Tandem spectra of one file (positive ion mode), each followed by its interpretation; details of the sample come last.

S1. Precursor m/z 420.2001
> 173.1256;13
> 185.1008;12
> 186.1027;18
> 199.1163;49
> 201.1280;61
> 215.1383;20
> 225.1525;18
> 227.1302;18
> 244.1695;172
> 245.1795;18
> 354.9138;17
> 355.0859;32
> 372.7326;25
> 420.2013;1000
C22H30NO7+; most likely C22H29NO7 as [M+H]+. No structure assigned. This scan alone may not settle the call. Confidence 0.74. Observed at 2.2 min.
Peak assignments: 201.1280 C14H17O+ | 244.1695 C16H22NO+ (C6H8O6 lost) | 420.2013 C22H30NO7+ precursor
Candidates for C22H29NO7 [M+H]+, with the chance of each: O=C(O)C1OC(Oc2ccc3c(c2)C24CCCCC2C(C3)NCC4)C(O)C(O)C1O, p=0.35 | O=C(O)C1OC(Oc2ccc3c(c2)C24CCNC(CC2)CC4CC3)C(O)C(O)C1O, p=0.09 | other, p=0.56

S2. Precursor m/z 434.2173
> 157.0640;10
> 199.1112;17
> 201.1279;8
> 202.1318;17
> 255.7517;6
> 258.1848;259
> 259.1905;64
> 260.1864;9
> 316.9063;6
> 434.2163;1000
Tentatively dextrorphan O-glucuronide, CN1CCC23CCCCC2C1Cc1ccc(OC2OC(C(=O)O)C(O)C(O)C2O)cc13 or a related isomer (C23H31NO7, [M+H]+). Class: Morphinans. Confidence 0.68. Observed at 2.2 min.
Peak assignments: 199.1112 C14H15O+ | 258.1848 C17H24NO+ (C6H8O6 lost) | 434.2163 C23H32NO7+ precursor
Candidates for C23H31NO7 [M+H]+, with the chance of each: dextrorphan O-glucuronide, CN1CCC23CCCCC2C1Cc1ccc(OC2OC(C(=O)O)C(O)C(O)C2O)cc13, p=0.68 | C[N+]1(C2OC(C(=O)[O-])C(O)C(O)C2O)CCC23CCCCC2C1Cc1ccc(O)cc13 (in silico), p=0.03 | other, p=0.29

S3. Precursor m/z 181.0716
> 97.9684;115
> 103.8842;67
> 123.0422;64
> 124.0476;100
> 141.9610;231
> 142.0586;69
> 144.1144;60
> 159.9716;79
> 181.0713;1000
The ion is C7H9N4O2+. This scan alone may not settle the call. Observed at 1.7 min.

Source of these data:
Species: Homo sapiens
Mass spectrometer: maXis
Study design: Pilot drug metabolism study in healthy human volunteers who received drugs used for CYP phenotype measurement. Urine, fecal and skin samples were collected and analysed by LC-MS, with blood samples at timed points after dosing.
Dataset: DrugMetabolism
Keywords: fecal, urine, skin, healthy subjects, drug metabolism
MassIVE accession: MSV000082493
